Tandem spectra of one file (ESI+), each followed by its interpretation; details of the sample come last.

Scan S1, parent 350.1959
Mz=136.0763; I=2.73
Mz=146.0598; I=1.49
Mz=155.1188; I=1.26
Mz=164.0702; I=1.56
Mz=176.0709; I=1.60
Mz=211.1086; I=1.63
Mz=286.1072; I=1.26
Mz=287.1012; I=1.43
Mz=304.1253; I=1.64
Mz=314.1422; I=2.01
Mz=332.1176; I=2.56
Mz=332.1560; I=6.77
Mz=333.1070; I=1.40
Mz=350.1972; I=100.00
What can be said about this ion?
Tentative composition C19H28NO5+. Another ion of the same compound would help confirm this. Elutes at 2.6 min.

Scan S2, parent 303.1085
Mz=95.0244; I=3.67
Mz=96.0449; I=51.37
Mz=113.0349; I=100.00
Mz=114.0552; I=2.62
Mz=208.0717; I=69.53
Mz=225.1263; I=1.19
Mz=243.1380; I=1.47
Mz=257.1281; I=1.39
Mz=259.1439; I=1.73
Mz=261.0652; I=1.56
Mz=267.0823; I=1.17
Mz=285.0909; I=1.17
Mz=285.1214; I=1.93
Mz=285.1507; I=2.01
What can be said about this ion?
Tentative formulas, best first: C14H15N4O4+ (74% of fragment height). Top candidate: [M+H]+ of C14H14N4O4. If C14H15N4O4+: peaks explained: 208.0717 C9H10N3O3+, 113.0349 C4H5N2O2+, 96.0449 C5H6NO+. Elutes at 1.8 min.

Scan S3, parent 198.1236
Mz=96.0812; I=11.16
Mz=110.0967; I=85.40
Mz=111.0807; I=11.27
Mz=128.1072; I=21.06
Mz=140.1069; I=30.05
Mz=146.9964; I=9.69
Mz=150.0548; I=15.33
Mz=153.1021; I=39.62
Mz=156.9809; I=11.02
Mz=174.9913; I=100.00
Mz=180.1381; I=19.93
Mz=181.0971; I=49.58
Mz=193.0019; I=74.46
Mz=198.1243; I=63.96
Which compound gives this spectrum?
Composition C9H16N3O2+; not identified further. Estimated probability 0.96. Elutes at 0.9 min.
Peaks:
  198.1243 = C9H16N3O2+ precursor
  181.0971 = C9H13N2O2+
  153.1021 = C8H13N2O+
  140.1069 = C8H14NO+
  128.1072 = C7H14NO+
  111.0807 = C7H11O+
  110.0967 = C7H12N+
  96.0812 = C6H10N+

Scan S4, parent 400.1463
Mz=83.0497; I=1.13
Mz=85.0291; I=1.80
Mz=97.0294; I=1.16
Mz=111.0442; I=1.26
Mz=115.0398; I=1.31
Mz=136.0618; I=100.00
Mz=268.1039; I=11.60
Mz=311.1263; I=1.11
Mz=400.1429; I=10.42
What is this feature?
[M+H]+ of C15H21N5O8; a weak lead is Nc1ncnc2c1ncn2C1OC(COC2OC(CO)C(O)C2O)C(O)C1O or something close to it. Likely class: Purine nucleosides. Estimated probability 0.51. Elutes at 1.0 min.
Candidates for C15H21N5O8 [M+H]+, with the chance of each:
  Nc1ncnc2c1ncn2C1OC(COC2OC(CO)C(O)C2O)C(O)C1O: 0.34
  Nc1ncnc2c1ncn2C1OC(CO)C(OC2OC(CO)C(O)C2O)C1O: 0.18
  Nc1ncnc2c1ncn2C1OC(CO)C(O)C1OC1OC(CO)C(O)C1O: 0.11
  Nc1ncnc2c1ncn2C1OC(COC2OCC(O)C(O)C2O)C(O)C1O: 0.04
  OCC1OC(Nc2ncnc3c2ncn3C2OC(CO)C(O)C2O)C(O)C1O: 0.04
  not listed: 0.29
Peaks:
  400.1429 = C15H22N5O8+ precursor
  268.1039 = C10H14N5O4+
  136.0618 = C5H6N5+

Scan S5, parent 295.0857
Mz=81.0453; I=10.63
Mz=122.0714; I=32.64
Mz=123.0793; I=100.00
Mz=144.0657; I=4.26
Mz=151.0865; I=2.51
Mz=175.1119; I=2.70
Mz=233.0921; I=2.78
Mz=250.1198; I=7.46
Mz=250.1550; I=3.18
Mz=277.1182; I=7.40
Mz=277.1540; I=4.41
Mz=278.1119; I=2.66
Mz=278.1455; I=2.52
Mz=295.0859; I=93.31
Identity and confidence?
C12H15N4O3S+; most likely C12H14N4O3S as [M+H]+. No structure assigned. Estimated probability 0.70. Elutes at 1.9 min.
Candidates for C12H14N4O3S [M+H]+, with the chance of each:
  Cc1ncc(Cn2c(C)c(CC(=O)O)sc2=O)c(N)n1 (in silico): 0.14
  Cc1ncc(C[n+]2csc(C(O)C(=O)[O-])c2C)c(N)n1 (in silico): 0.03
  not listed: 0.83
Peaks:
  295.0859 = C12H15N4O3S+ precursor
  144.0657 = C6H10NO3+
  123.0793 = C6H9N3+•
  122.0714 = C6H8N3+
  81.0453 = C4H5N2+

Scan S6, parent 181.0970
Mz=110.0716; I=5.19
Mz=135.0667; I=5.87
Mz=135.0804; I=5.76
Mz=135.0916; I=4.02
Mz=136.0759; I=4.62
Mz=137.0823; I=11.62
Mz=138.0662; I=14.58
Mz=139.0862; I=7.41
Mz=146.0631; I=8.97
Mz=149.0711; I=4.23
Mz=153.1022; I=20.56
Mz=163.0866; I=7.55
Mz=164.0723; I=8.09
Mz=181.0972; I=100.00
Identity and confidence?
Composition C9H13N2O2+; not identified further. Elutes at 2.1 min.

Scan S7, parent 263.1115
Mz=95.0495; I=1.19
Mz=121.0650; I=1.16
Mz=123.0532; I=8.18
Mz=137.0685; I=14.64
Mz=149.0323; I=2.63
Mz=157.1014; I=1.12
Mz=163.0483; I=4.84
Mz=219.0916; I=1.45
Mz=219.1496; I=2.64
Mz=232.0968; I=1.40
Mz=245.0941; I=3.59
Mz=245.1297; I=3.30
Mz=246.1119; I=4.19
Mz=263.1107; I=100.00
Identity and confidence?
C10H16N4NaO3+; most likely C10H16N4O3 as [M+Na]+. No structure assigned. Another ion of the same compound would help confirm this. Estimated probability 0.78. Elutes at 1.2 min.
Peaks:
  263.1107 = C10H16N4NaO3+ precursor
  163.0483 = C6H8N2NaO2+
  149.0323 = C5H6N2NaO2+
  137.0685 = C5H10N2NaO+
  123.0532 = C4H8N2NaO+
  121.0650 = C8H9O+
  95.0495 = C6H7O+

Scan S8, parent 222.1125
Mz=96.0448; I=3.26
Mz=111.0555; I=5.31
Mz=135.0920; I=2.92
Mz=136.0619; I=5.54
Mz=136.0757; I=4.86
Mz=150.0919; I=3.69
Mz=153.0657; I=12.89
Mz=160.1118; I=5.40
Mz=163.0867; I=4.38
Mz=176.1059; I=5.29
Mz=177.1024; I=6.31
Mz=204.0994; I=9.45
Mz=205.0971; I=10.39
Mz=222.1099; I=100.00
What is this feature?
Fragments with one fitting formula: 153.0657 C7H9N2O2+, 150.0919 C9H12NO+, 136.0757 C8H10NO+, 96.0448 C5H6NO+. Elutes at 1.0 min.

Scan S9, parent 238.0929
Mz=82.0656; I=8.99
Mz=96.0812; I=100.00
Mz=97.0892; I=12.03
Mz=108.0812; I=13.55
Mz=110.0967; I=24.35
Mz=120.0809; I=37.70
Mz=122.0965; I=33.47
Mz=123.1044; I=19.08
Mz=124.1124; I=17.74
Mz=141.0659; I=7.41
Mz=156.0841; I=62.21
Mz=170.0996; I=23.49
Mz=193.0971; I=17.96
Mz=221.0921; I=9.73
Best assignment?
C9H12N5O3+; most likely C9H11N5O3 as [M+H]+. No structure assigned. A better scan would help confirm this. Estimated probability 0.78. Elutes at 2.3 min.
Candidates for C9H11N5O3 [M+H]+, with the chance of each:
  CC(=O)C(=O)C1=CNC2=NC(N)NC(=O)C2N1: 0.20
  CC(=O)C(=O)Nc1nc2c(c(=O)[nH]1)NCCN2: 0.04
  not listed: 0.76
Peaks:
  193.0971 = C8H11N5O+•
  141.0659 = C6H9N2O2+
  110.0967 = C7H12N+
  108.0812 = C7H10N+
  96.0812 = C6H10N+
  82.0656 = C5H8N+

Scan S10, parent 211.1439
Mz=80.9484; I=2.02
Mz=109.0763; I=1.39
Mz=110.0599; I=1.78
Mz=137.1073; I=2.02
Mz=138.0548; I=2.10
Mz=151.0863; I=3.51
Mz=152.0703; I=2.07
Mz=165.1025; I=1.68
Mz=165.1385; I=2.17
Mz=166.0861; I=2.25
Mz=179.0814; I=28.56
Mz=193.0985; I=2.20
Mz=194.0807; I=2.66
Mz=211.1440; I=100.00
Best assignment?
Tentative composition C11H19N2O2+. Elutes at 1.9 min.

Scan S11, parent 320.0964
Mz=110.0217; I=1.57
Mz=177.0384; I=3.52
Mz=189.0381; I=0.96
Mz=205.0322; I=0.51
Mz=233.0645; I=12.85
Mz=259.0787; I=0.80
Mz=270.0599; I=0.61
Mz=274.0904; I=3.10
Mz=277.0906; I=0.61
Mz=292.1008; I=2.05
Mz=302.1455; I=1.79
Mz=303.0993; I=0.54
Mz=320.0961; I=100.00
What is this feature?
C11H15N5NaO5+; most likely C11H15N5O5 as [M+Na]+. No structure assigned. Another ion of the same compound would help confirm this. Estimated probability 0.89. Elutes at 2.3 min.
Peaks:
  320.0961 = C11H15N5NaO5+ precursor
  277.0906 = C10H14N4NaO4+
  233.0645 = C8H10N4NaO3+
  189.0381 = C6H6N4NaO2+
  177.0384 = C5H6N4NaO2+
  110.0217 = C3H5NNaO2+

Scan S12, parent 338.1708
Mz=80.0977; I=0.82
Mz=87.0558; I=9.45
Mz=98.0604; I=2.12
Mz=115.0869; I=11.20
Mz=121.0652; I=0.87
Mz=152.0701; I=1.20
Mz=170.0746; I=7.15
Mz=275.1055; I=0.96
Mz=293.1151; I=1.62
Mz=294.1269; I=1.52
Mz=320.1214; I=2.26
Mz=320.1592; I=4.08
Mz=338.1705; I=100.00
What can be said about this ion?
C16H24N3O5+; most likely C16H23N3O5 as [M+H]+. No structure assigned. Estimated probability 0.72. Elutes at 1.7 min.
Peaks:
  338.1705 = C16H24N3O5+ precursor
  152.0701 = C8H10NO2+
  121.0652 = C8H9O+
  115.0869 = C5H11N2O+
  98.0604 = C5H8NO+
  87.0558 = C3H7N2O+

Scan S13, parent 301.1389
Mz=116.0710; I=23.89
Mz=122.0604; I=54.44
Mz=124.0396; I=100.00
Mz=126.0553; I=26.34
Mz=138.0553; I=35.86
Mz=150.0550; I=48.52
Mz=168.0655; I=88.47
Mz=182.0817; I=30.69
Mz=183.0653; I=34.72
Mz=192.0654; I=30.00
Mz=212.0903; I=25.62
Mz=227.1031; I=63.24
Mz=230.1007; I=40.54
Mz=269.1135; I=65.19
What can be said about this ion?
C13H21N2O6+; most likely C13H20N2O6 as [M+H]+. No structure assigned. Estimated probability 0.81. Elutes at 2.5 min.
Peaks:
  269.1135 = C12H17N2O5+
  227.1031 = C10H15N2O4+
  192.0654 = C10H10NO3+
  183.0653 = C9H11O4+
  182.0817 = C9H12NO3+
  168.0655 = C8H10NO3+
  150.0550 = C8H8NO2+
  138.0553 = C7H8NO2+
  126.0553 = C6H8NO2+
  124.0396 = C6H6NO2+
  122.0604 = C7H8NO+
  116.0710 = C5H10NO2+

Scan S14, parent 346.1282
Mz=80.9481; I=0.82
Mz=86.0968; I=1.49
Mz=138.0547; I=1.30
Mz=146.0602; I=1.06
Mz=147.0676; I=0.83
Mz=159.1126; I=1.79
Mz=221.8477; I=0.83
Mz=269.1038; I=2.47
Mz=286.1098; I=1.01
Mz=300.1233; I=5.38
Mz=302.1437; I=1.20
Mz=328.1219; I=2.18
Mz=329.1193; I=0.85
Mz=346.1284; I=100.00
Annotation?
Composition C18H20NO6+; not identified further. Elutes at 1.9 min.

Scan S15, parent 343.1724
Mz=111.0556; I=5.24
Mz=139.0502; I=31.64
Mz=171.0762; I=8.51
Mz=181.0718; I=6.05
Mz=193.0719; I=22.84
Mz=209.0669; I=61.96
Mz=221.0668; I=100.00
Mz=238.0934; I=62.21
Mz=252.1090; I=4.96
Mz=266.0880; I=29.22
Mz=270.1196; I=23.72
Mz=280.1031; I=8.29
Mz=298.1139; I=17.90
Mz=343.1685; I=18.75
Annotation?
Fragments with one fitting formula: 171.0762 C7H11N2O3+, 139.0502 C6H7N2O2+, 111.0556 C5H7N2O+. Elutes at 2.3 min.

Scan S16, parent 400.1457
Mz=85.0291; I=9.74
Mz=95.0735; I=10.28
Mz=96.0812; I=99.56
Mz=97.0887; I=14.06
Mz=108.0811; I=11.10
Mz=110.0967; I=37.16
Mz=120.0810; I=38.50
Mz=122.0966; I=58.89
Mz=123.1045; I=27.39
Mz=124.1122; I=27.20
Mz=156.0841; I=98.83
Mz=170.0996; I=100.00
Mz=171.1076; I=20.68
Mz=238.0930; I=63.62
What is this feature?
C15H30NO7S2+; most likely C15H29NO7S2 as [M+H]+. No structure assigned. Estimated probability 0.78. Elutes at 2.3 min.
Candidates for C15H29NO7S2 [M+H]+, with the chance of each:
  C[S+]([O-])CCCCCCCC(=NO)SC1OC(CO)C(O)C(O)C1O (in silico): 0.14
  not listed: 0.86
Peaks:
  170.0996 = C9H16NS+
  156.0841 = C8H14NS+
  124.1122 = C8H14N+
  122.0966 = C8H12N+
  120.0810 = C8H10N+
  110.0967 = C7H12N+
  108.0811 = C7H10N+
  96.0812 = C6H10N+
  85.0291 = C4H5O2+

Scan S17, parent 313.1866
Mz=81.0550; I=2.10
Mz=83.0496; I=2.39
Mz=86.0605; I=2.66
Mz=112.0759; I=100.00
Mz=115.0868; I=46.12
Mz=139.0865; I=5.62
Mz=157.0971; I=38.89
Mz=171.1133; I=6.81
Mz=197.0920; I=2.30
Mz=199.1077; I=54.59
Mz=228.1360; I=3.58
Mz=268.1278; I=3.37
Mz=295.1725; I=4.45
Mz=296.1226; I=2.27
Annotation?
C14H25N4O4+; most likely C14H24N4O4 as [M+H]+. No structure assigned. Estimated probability 0.86. Elutes at 1.8 min.
Peaks:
  199.1077 = C9H15N2O3+
  171.1133 = C8H15N2O2+
  157.0971 = C7H13N2O2+
  139.0865 = C7H11N2O+
  115.0868 = C5H11N2O+
  112.0759 = C6H10NO+

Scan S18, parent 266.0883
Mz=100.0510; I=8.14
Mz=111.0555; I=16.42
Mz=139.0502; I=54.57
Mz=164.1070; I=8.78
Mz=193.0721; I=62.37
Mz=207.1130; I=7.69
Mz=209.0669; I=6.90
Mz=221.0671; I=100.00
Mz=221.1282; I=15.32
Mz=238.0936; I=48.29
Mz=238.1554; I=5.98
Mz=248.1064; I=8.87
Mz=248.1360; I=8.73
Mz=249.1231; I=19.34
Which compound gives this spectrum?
C10H12N5O4+; most likely C10H11N5O4 as [M+H]+. No structure assigned. Estimated probability 0.83. Elutes at 2.3 min.
Peaks:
  238.0936 = C9H12N5O3+
  221.0671 = C9H9N4O3+
  209.0669 = C8H9N4O3+
  193.0721 = C8H9N4O2+
  139.0502 = C6H7N2O2+
  111.0555 = C5H7N2O+
  100.0510 = C3H6N3O+

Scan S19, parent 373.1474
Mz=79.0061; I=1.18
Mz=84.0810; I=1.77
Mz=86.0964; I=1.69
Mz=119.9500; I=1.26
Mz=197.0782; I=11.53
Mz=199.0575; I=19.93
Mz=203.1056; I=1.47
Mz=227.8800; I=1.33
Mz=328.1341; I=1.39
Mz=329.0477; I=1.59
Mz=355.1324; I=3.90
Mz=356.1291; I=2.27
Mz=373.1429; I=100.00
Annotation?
Fragments with one fitting formula: 86.0964 C5H12N+, 84.0810 C5H10N+. Elutes at 2.4 min.

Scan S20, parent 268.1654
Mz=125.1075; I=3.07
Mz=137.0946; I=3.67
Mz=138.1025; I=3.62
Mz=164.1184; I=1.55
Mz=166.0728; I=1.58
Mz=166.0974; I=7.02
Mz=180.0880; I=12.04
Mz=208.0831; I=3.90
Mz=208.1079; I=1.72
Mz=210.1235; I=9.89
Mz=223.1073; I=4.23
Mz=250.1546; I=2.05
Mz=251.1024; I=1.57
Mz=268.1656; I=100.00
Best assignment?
Tentative composition C13H22N3O3+. Estimated probability 0.69. Elutes at 1.5 min.
Peaks:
  268.1656 = C13H22N3O3+ precursor
  250.1546 = C13H20N3O2+
  223.1073 = C11H15N2O3+
  210.1235 = C10H16N3O2+
  208.1079 = C10H14N3O2+
  166.0974 = C8H12N3O+
  164.1184 = C9H14N3+
  138.1025 = C7H12N3+
  137.0946 = C7H11N3+•
  125.1075 = C7H13N2+

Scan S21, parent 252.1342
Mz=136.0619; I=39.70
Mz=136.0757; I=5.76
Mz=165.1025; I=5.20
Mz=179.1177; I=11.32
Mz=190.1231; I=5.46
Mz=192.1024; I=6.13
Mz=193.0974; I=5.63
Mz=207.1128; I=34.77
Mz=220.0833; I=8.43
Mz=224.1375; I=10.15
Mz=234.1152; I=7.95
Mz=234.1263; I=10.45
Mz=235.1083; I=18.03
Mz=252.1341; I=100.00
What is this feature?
Tentative composition C12H18N3O3+. Another ion of the same compound would help confirm this. Estimated probability 0.83. Elutes at 2.1 min.
Peaks:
  252.1341 = C12H18N3O3+ precursor
  235.1083 = C12H15N2O3+
  207.1128 = C11H15N2O2+
  193.0974 = C10H13N2O2+
  192.1024 = C11H14NO2+
  179.1177 = C10H15N2O+
  165.1025 = C9H13N2O+
  136.0757 = C8H10NO+

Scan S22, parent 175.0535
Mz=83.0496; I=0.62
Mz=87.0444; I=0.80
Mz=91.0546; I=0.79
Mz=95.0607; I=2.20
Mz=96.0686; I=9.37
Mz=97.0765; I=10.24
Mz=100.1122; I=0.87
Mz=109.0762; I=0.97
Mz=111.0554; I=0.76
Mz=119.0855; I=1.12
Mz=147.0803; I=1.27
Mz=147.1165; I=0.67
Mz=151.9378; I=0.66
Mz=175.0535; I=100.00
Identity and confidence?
C6H11N2O2S+; most likely C6H10N2O2S as [M+H]+. No structure assigned. Estimated probability 0.81. Elutes at 2.0 min.
Peaks:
  175.0535 = C6H11N2O2S+ precursor
  111.0554 = C5H7N2O+
  109.0762 = C6H9N2+
  97.0765 = C5H9N2+
  95.0607 = C5H7N2+
  87.0444 = C4H7O2+
  83.0496 = C5H7O+

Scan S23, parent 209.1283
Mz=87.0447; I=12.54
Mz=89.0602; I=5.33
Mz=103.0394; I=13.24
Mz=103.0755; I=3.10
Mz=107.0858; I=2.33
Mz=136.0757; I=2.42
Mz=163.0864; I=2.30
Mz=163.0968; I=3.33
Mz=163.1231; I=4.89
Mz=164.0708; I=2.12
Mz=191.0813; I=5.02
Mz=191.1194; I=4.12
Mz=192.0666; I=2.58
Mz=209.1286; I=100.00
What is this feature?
Tentative composition C11H17N2O2+. Estimated probability 0.72. Elutes at 1.8 min.
Peaks:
  209.1286 = C11H17N2O2+ precursor
  164.0708 = C9H10NO2+
  163.1231 = C10H15N2+
  163.0864 = C9H11N2O+
  136.0757 = C8H10NO+
  107.0858 = C8H11+
  103.0755 = C5H11O2+
  87.0447 = C4H7O2+

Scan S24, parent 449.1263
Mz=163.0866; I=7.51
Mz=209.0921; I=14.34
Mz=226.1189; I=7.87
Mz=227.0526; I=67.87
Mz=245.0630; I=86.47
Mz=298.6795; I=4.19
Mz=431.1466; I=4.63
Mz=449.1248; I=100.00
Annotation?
C16H26NaO13+; most likely C16H26O13 as [M+Na]+. No structure assigned. Estimated probability 0.89. Elutes at 2.2 min.
Candidates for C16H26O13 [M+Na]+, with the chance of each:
  CC(=O)OCC1OC(OC2(CO)OC(CO)C(O)C2OC(C)=O)C(O)C(O)C1O: 0.15
  CC(=O)OCC1OC(OC2(CO)OC(CO)C(OC(C)=O)C2O)C(O)C(O)C1O: 0.10
  6',6''-diacetyl-beta-sophorose, CC(=O)OCC1OC(OC2C(O)OC(COC(C)=O)C(O)C2O)C(O)C(O)C1O: 0.04
  CC(=O)OCC1OC(CO)(OC2OC(CO)C(O)C(OC(C)=O)C2O)C(O)C1O: 0.04
  not listed: 0.67
Peaks:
  449.1248 = C16H26NaO13+ precursor
  245.0630 = C8H14NaO7+
  227.0526 = C8H12NaO6+

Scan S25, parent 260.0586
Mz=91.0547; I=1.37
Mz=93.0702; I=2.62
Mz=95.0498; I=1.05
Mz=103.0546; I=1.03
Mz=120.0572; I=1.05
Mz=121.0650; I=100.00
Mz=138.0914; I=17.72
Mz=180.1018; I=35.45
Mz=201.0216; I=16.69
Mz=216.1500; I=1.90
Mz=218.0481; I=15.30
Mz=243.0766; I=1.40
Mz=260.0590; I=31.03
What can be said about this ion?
[M+H]+ of C10H13NO5S, probably [4-(2-acetamidoethyl)phenyl] hydrogen sulfate, CC(=O)NCCc1ccc(OS(=O)(=O)O)cc1. Likely class: Organic sulfuric acids and derivatives. Estimated probability 0.74. Elutes at 2.5 min.
Candidates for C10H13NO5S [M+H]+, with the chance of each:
  [4-(2-acetamidoethyl)phenyl] hydrogen sulfate, CC(=O)NCCc1ccc(OS(=O)(=O)O)cc1: 0.74
  not listed: 0.26
Peaks:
  260.0590 = C10H14NO5S+ precursor
  218.0481 = C8H12NO4S+
  201.0216 = C8H9O4S+
  180.1018 = C10H14NO2+
  138.0914 = C8H12NO+
  121.0650 = C8H9O+

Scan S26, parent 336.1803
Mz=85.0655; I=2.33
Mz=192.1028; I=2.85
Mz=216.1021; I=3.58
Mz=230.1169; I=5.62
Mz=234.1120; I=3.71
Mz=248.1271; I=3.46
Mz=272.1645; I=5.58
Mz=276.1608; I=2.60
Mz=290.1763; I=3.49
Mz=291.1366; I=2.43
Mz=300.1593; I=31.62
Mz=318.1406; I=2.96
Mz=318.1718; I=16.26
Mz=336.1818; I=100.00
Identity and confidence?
C18H26NO5+; most likely C18H25NO5 as [M+H]+. No structure assigned. Estimated probability 0.82. Elutes at 2.4 min.
Peaks:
  336.1818 = C18H26NO5+ precursor
  300.1593 = C18H22NO3+
  290.1763 = C17H24NO3+
  276.1608 = C16H22NO3+
  272.1645 = C17H22NO2+
  234.1120 = C13H16NO3+
  216.1021 = C13H14NO2+
  192.1028 = C11H14NO2+
  85.0655 = C5H9O+

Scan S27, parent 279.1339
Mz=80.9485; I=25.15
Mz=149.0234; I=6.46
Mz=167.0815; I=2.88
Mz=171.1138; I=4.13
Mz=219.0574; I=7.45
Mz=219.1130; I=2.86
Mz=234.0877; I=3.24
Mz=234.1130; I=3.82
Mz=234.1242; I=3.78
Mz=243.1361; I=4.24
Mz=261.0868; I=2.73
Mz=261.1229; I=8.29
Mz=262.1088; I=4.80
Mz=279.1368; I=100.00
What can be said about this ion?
Mass differences fit NH3 to 262.1088, CH3NO to 234.1130, C2H4O2 to 219.1130. Fragments with one fitting formula: 167.0815 C8H11N2O2+. Elutes at 1.2 min.

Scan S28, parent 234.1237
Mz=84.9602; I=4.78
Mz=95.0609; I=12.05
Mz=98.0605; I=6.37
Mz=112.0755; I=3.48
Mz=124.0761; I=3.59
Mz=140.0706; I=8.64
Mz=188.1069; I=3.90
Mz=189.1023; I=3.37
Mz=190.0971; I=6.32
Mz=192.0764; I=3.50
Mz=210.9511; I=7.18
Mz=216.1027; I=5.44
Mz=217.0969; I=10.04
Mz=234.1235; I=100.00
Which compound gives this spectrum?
Mass differences fit NH3 to 217.0969, C3H6 to 192.0764, CH3NO to 189.1023. Tentative formulas, best first: C12H16N3O2+ (53% of fragment height). Top candidate: [M+H]+ of C12H15N3O2. If C12H16N3O2+: assigned ions: 217.0969 C12H13N2O2+, 192.0764 C9H10N3O2+, 190.0971 C10H12N3O+, 189.1023 C11H13N2O+, 140.0706 C7H10NO2+, 124.0761 C7H10NO+, 112.0755 C6H10NO+, 98.0605 C5H8NO+, 95.0609 C5H7N2+. Elutes at 1.2 min.

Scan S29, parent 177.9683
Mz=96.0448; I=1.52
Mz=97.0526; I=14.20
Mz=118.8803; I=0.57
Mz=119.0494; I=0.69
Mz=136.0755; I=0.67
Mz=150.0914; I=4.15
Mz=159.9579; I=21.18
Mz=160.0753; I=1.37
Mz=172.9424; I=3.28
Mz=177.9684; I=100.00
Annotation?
Mass differences fit H2O to 159.9579. Elutes at 1.6 min.

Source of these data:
Source given for the study: environmental samples
Instrument: Q Exactive
Preparation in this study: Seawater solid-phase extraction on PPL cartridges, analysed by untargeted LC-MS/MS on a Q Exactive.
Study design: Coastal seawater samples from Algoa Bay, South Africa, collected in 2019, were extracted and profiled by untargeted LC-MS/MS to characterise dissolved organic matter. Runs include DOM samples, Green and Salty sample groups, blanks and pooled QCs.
Extract: PPL solid-phase extraction
Material: coastal sea water DOM
Study: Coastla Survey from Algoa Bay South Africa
Tags: DOM, South Africa, Algoa Bay, Environmental Metabolomics, NTS
